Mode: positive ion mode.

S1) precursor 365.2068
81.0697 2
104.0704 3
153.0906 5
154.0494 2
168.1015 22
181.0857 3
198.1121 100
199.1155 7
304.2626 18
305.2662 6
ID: Best ion formula, uncertain: C22H30NaO3+. Another ion of the same compound would help confirm this. Some main peaks are unassigned, so the spectrum may be mixed. Eluted at 6.4 min.

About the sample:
Sample origin: Alternaria
Mass spectrometer: Q Exactive
Study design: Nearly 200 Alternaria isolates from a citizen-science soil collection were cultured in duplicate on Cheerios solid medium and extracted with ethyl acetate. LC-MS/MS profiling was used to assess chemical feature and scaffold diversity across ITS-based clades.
Material: fungal culture extract
Time: 3 weeks
Extract: ethyl acetate
Method: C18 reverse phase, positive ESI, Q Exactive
Data set: Chemical and Genetic Fungal Diversity
